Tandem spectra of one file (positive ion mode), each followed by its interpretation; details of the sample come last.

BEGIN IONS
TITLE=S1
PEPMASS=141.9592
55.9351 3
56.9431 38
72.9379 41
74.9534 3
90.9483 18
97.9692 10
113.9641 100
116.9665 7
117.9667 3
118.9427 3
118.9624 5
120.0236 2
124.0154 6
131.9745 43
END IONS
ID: Reads as inorganic or metal-containing ion. (p = 0.80). It comes off at 5.7 min.

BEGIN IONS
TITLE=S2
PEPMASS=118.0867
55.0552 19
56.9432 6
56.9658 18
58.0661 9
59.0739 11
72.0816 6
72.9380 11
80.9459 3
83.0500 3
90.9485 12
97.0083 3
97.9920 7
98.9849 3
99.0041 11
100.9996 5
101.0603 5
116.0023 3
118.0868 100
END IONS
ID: Precursor loses NH3 to 101.0603, H2O + NH3 to 83.0500, CH2O2 to 72.0816, C2H4O2 to 58.0661. The ion is C5H12NO2+. It comes off at 5.5 min.

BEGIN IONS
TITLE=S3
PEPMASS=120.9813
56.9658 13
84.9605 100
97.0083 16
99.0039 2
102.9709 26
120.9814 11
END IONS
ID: Reads as inorganic or metal-containing ion. (p = 0.80). It comes off at 5.6 min.

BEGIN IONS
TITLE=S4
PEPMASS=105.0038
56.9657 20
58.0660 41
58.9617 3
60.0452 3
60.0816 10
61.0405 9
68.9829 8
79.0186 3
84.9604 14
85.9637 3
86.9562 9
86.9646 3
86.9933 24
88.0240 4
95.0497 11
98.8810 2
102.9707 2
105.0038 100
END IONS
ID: Precursor loses H2O to 86.9933, 2 H2O to 68.9829. Formula: undetermined. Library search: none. It comes off at 5.6 min.

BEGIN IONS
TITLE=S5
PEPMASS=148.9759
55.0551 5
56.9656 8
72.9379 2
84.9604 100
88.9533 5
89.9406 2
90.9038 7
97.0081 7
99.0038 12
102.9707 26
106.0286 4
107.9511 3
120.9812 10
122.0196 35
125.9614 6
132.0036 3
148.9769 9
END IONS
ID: Reads as inorganic or metal-containing ion. (p = 0.80). It comes off at 5.5 min.

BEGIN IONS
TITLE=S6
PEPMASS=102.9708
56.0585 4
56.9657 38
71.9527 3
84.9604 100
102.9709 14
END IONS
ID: Reads as inorganic or metal-containing ion. (p = 0.80). It comes off at 5.5 min.

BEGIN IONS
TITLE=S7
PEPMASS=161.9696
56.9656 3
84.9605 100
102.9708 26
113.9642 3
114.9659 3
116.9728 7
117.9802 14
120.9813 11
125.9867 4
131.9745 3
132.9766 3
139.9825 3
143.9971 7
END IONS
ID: Reads as inorganic or metal-containing ion. (p = 0.80). It comes off at 5.6 min.

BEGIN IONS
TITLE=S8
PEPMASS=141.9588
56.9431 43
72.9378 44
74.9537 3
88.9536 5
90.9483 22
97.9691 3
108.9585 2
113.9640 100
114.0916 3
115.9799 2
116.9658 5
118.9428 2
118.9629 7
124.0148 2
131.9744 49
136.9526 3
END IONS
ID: Reads as inorganic or metal-containing ion. (p = 0.80). It comes off at 5.5 min.

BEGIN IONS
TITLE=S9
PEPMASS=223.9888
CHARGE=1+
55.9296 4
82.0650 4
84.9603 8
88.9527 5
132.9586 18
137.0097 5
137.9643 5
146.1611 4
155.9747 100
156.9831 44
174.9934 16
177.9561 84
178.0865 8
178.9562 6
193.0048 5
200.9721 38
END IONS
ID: Reads as inorganic or metal-containing ion. (p = 0.80). It comes off at 5.5 min.

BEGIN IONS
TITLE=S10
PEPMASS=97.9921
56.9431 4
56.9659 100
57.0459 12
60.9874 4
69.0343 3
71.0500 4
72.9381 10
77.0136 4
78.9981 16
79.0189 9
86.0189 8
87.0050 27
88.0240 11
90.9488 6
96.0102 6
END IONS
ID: Reads as inorganic or metal-containing ion. This scan alone may not settle the call. (p = 0.77). It comes off at 5.6 min.

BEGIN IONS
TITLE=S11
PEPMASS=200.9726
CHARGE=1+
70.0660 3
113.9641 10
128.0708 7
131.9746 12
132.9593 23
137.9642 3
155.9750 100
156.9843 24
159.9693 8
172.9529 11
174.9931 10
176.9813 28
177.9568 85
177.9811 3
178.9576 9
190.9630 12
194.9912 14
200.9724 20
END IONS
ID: Reads as inorganic or metal-containing ion. (p = 0.80). It comes off at 5.6 min.

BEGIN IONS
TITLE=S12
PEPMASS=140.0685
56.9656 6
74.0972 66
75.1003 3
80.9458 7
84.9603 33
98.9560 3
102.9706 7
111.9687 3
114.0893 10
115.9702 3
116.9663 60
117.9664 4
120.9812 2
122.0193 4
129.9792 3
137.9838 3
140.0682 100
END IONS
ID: The ion is C5H11NNaO2+. This ion alone may not settle the call. Some main peaks are unassigned, so the spectrum may be mixed. It comes off at 5.6 min.

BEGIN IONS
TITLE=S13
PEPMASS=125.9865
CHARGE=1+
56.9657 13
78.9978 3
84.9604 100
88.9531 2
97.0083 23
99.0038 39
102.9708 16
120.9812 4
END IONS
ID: Reads as inorganic or metal-containing ion. (p = 0.80). It comes off at 5.5 min.

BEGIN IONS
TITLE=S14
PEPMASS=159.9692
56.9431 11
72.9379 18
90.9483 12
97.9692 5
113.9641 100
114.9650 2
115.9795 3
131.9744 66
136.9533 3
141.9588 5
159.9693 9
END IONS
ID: Reads as inorganic or metal-containing ion. (p = 0.80). It comes off at 5.5 min.

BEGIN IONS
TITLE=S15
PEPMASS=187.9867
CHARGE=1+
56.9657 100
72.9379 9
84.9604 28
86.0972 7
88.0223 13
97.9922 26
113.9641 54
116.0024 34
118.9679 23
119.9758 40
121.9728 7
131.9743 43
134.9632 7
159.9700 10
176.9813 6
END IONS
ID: Reads as inorganic or metal-containing ion. (p = 0.80). It comes off at 5.6 min.

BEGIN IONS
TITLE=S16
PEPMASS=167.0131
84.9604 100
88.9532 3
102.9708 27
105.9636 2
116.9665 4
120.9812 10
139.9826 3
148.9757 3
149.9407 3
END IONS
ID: Reads as inorganic or metal-containing ion. (p = 0.80). It comes off at 5.6 min.

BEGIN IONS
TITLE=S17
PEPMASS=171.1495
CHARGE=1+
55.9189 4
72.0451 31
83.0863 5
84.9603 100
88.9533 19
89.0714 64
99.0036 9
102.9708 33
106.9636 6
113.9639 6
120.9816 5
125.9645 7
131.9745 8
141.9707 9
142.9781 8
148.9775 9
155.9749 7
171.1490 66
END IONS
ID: Best ion formula, uncertain: C9H19N2O+. It comes off at 5.5 min.

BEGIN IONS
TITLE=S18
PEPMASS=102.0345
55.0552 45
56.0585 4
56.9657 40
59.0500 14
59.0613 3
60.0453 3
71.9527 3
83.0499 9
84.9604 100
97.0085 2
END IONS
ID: Formula: undetermined. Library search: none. It comes off at 5.6 min.

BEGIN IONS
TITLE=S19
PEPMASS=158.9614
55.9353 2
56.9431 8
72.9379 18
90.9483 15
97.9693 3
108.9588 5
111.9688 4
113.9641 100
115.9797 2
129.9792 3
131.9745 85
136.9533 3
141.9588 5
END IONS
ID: Reads as inorganic or metal-containing ion. (p = 0.80). It comes off at 5.6 min.

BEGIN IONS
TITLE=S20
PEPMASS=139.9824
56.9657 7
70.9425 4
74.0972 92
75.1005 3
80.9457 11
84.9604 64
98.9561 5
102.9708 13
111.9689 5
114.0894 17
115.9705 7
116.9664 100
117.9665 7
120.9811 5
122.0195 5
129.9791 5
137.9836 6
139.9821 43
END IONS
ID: Reads as inorganic or metal-containing ion. (p = 0.80). It comes off at 5.6 min.

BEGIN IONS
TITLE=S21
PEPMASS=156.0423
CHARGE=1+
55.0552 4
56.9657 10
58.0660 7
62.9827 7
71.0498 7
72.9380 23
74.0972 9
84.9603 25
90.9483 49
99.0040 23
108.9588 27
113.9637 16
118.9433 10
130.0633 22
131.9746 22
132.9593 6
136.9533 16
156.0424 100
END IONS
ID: The ion is C5H11KNO2+. This ion alone may not settle the call. Some main peaks are unassigned, so the spectrum may be mixed. It comes off at 5.6 min.

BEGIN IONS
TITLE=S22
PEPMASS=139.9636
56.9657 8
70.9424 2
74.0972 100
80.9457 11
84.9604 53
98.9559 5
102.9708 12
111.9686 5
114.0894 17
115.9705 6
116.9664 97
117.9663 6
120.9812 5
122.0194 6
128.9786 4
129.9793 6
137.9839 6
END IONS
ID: Reads as inorganic or metal-containing ion. (p = 0.80). It comes off at 5.6 min.

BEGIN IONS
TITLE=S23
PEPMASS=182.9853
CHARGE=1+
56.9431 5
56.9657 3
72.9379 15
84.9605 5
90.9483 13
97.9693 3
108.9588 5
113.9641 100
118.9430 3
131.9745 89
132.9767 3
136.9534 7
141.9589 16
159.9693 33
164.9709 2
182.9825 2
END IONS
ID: Reads as inorganic or metal-containing ion. (p = 0.80). It comes off at 5.6 min.

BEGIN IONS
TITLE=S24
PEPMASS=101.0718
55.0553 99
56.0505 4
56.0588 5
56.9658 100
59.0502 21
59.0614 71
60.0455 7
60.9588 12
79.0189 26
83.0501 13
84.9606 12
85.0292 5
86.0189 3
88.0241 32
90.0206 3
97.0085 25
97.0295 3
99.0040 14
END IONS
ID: Precursor loses C2H2O to 59.0614. Likely formula C4H8N2O ([M+H]+, ion C4H9N2O+). Some main peaks are unassigned, so the spectrum may be mixed. It comes off at 5.6 min.

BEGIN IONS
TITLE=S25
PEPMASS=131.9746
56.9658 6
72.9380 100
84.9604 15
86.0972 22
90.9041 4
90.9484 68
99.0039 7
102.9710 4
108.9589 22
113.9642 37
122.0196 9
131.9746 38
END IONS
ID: Reads as inorganic or metal-containing ion. (p = 0.80). It comes off at 5.6 min.

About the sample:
Organism: Equus caballus
Material: blood plasma
Method: dd-MS2 acquisition
Health: equine metabolic syndrome (EMS treated group)
Study: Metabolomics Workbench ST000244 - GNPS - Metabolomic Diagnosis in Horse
